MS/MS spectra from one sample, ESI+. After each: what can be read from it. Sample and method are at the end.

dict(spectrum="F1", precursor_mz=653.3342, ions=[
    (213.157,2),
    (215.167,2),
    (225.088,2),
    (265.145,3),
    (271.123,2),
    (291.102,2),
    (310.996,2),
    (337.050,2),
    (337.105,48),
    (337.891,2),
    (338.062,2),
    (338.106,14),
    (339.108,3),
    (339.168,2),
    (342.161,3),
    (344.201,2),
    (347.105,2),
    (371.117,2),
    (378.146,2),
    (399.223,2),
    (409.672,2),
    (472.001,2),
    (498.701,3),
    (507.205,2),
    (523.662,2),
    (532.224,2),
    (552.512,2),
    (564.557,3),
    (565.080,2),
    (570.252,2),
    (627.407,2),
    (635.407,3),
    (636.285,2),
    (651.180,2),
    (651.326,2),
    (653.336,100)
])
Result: Best ion formula, uncertain: C28H54NaO15+. Another ion of the same compound would help confirm this. It comes off at 159 s.
Annotated peaks: 507.205 C20H36NaO13+; 653.336 C28H54NaO15+ (precursor)

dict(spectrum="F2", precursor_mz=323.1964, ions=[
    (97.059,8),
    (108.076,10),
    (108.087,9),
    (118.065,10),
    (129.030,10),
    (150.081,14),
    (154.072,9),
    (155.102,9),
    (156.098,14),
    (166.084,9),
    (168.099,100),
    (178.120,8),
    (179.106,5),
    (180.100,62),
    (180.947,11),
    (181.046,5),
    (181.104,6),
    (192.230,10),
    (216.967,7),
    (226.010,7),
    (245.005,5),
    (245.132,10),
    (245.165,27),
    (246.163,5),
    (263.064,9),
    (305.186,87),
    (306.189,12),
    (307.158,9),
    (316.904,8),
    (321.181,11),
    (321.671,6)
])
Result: Best ion formula, uncertain: C17H27N2O4+. It comes off at 172 s.
Annotated peaks: 118.065 C8H8N+; 129.030 C4H5N2O3+; 166.084 C9H12NO2+; 179.106 C11H15O2+; 180.100 C10H14NO2+; 245.165 C15H21N2O+ (loss of C2H6O3); 305.186 C17H25N2O3+ (loss of H2O)

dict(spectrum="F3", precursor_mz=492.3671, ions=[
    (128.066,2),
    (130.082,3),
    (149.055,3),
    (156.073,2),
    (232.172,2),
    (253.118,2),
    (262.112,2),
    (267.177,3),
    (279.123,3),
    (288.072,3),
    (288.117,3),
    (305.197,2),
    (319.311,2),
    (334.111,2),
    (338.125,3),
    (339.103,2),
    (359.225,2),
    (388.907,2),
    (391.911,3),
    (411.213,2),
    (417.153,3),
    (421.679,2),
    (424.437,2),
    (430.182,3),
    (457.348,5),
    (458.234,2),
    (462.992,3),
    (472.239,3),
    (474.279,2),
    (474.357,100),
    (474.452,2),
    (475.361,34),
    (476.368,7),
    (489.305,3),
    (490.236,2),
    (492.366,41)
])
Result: Best ion formula, uncertain: C29H50NO5+. A better scan would help confirm this. It comes off at 181 s.
Annotated peaks: 474.357 C29H48NO4+ (loss of H2O); 492.366 C29H50NO5+ (precursor)

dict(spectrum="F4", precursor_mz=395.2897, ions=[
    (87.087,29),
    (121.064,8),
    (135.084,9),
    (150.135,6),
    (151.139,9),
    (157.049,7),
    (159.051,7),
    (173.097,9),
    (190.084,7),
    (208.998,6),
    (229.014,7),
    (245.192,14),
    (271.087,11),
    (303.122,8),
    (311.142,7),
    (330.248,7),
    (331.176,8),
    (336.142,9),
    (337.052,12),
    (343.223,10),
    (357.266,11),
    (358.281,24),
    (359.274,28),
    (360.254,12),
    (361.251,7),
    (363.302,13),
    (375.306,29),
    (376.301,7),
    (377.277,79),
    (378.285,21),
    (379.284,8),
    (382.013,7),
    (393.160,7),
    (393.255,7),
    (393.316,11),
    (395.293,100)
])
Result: Best ion formula, uncertain: C22H39N2O4+. It comes off at 208 s.

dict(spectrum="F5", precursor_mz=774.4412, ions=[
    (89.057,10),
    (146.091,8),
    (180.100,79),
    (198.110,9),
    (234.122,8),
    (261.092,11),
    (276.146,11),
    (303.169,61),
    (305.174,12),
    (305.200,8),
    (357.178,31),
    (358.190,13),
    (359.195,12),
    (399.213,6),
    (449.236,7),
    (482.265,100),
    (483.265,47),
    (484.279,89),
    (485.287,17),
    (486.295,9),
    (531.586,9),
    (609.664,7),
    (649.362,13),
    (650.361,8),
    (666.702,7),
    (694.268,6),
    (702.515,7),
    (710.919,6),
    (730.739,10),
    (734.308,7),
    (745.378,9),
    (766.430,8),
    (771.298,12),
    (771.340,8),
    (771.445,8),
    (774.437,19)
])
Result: Best ion formula, uncertain: C43H60N5O8+. It comes off at 222 s.
Annotated peaks: 146.091 C5H12N3O2+; 180.100 C10H14NO2+; 234.122 C12H16N3O2+; 261.092 C18H13O2+; 303.169 C17H23N2O3+; 305.200 C21H25N2+; 774.437 C43H60N5O8+ (precursor)

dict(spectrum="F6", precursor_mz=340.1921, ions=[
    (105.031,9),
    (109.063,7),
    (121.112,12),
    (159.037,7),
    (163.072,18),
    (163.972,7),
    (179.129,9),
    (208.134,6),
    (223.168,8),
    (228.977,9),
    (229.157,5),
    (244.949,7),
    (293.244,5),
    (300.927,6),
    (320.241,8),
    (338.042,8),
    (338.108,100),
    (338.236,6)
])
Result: Best ion formula, uncertain: C21H26NO3+. A better scan would help confirm this. Much of the strong signal is not assigned to this ion. It comes off at 266 s.

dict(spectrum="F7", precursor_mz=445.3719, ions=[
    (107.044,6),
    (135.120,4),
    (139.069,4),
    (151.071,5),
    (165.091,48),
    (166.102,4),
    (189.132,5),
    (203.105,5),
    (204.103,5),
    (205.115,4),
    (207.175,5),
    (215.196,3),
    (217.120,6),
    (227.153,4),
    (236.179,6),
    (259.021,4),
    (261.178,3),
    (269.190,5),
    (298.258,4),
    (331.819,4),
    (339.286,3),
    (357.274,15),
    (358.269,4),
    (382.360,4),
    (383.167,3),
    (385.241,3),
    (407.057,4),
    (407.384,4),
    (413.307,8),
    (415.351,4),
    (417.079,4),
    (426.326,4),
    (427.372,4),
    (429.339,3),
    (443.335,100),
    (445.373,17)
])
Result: Composition C29H49O3+; not identified further. A better scan would help confirm this. It comes off at 307 s.

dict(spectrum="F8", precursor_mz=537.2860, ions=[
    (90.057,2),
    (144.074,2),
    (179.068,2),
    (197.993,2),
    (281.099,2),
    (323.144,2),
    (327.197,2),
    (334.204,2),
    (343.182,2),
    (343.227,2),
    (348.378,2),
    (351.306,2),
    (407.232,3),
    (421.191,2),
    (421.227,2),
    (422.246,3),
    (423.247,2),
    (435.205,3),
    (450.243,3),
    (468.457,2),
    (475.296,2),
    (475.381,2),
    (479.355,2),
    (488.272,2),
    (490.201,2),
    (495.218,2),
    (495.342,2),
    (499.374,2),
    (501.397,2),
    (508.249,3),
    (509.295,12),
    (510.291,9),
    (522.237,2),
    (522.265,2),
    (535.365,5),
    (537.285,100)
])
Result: Neutral losses: C8H13NO5 to 334.204. Formula: undetermined. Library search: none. It comes off at 314 s.

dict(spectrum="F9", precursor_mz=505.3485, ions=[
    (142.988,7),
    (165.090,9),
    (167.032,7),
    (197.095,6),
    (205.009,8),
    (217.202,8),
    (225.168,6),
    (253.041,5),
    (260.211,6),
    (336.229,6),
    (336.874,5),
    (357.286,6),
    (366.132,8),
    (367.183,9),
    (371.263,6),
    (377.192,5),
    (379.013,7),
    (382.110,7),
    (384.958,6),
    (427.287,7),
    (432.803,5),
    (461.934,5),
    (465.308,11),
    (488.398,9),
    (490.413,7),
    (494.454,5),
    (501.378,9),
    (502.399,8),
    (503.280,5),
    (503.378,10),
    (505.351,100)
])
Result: Best ion formula, uncertain: C28H50NaO6+. Another ion of the same compound would help confirm this. It comes off at 316 s.

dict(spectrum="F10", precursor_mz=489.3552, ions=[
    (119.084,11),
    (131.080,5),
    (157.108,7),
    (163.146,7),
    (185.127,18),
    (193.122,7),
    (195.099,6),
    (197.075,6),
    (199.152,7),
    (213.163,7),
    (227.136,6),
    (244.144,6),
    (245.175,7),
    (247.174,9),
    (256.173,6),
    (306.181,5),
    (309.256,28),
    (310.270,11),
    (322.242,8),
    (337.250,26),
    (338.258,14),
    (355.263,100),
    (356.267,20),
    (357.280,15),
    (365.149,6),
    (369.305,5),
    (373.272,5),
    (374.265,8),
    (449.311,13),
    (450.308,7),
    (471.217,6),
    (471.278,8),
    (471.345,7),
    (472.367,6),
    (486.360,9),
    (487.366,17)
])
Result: Best ion formula, uncertain: C30H49O5+. It comes off at 317 s.
Annotated peaks: 119.084 C9H11+; 163.146 C12H19+; 193.122 C12H17O2+; 195.099 C11H15O3+; 213.163 C16H21+; 245.175 C13H25O4+; 309.256 C23H33+; 355.263 C24H35O2+; 357.280 C24H37O2+; 373.272 C24H37O3+; 471.345 C30H47O4+ (loss of H2O)
Possible structures for C30H48O5 [M+H]+ (probability): 0.19 COC(=O)CCC(C)C1CCC2C3C(=O)CC4CC(OC5CCCCO5)CCC4(C)C3CCC12C; 0.04 COC(=O)CCC(C)C1CCC2C3CC(OC4CCCCO4)C4CC(=O)CCC4(C)C3CCC12C; 0.77 none of these

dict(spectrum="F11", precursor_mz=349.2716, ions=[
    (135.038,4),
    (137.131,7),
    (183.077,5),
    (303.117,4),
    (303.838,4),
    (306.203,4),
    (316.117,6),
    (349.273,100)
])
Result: Best ion formula, uncertain: C22H37O3+. A better scan would help confirm this. It comes off at 331 s.

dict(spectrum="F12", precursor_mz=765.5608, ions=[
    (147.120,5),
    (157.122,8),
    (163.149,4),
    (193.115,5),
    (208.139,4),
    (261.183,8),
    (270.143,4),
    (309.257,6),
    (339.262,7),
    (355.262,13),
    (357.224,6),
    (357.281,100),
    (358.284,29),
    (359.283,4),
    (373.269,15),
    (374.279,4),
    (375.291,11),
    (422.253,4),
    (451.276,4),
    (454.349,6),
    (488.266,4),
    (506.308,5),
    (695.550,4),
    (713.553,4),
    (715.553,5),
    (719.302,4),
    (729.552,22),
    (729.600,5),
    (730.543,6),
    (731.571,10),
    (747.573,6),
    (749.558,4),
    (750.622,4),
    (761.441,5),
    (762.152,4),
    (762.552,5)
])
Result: Best ion formula, uncertain: C48H77O7+. It comes off at 335 s.
Annotated peaks: 157.122 C9H17O2+; 261.183 C17H25O2+; 309.257 C23H33+; 355.262 C24H35O2+; 357.224 C19H33O6+; 357.281 C24H37O2+; 373.269 C24H37O3+; 375.291 C24H39O3+; 715.553 C44H75O7+ (loss of C4H2)
Possible structures for C48H76O7 [M+H]+ (probability): 0.07 CC(CCC(=O)OC1CCC2(C)C(C1)CC(O)C1C2CCC2(C)C(C(C)CCC(=O)O)CCC12)C1CCC2C3C(=O)CC4CC(O)CCC4(C)C3CCC12C; 0.03 CC(CCC(=O)OC1CCC2(C)C(CCC3C2CC(O)C2(C)C(C(C)CCC(=O)O)CCC32)C1)C1CCC2C3CCC4CC(O)CCC4(C)C3CC(=O)C12C; 0.90 none of these

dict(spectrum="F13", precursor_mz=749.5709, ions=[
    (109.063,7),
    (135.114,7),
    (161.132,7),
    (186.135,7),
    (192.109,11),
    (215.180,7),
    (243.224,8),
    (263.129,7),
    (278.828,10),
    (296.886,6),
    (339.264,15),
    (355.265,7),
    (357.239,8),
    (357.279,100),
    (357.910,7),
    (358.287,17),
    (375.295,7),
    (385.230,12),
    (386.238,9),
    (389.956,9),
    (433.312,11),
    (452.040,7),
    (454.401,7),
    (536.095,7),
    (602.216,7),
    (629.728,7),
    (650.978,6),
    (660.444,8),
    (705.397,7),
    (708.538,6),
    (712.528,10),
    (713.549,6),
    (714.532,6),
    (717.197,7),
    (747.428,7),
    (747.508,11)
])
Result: Best ion formula, uncertain: C48H77O6+. It comes off at 336 s.
Annotated peaks: 109.063 C7H9O+; 161.132 C12H17+; 215.180 C16H23+; 263.129 C15H19O4+; 339.264 C24H35O+; 355.265 C24H35O2+; 357.239 C23H33O3+; 357.279 C24H37O2+; 433.312 C30H41O2+; 713.549 C48H73O4+ (loss of 2 H2O)

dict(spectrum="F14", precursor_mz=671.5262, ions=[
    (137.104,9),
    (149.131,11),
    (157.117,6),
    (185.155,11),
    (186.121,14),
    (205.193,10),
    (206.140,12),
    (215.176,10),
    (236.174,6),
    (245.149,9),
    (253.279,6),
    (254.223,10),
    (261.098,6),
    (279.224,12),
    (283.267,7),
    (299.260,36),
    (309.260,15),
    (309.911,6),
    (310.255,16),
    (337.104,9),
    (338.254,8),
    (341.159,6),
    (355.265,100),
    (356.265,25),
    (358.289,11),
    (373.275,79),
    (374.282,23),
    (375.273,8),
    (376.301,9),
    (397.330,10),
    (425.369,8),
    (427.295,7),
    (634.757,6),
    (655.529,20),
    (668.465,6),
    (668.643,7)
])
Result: Likely formula C42H70O6 ([M+H]+, ion C42H71O6+). Class: Steroids and steroid derivatives. A better scan would help confirm this. It comes off at 371 s.
Annotated peaks: 149.131 C11H17+; 205.193 C15H25+; 309.260 C23H33+; 355.265 C24H35O2+; 373.275 C24H37O3+; 375.273 C20H39O6+; 397.330 C24H45O4+

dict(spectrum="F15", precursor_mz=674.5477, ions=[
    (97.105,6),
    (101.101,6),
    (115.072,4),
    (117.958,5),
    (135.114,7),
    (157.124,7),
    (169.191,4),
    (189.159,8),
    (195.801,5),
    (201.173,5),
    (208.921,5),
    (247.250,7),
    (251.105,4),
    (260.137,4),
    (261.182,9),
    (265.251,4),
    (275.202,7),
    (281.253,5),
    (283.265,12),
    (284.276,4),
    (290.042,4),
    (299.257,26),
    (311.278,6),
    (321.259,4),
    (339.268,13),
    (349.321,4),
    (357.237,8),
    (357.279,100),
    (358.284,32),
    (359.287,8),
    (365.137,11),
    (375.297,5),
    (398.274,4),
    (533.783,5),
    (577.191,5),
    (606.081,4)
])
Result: Best ion formula, uncertain: C42H73O6+. The selected precursor is its M+1 isotope peak. It comes off at 385 s.

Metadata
Organism or sample type: Homo sapiens
Acquired on: maXis
This injection: clinical group: healthy; material: feces
Project: DrugMetabolism
MassIVE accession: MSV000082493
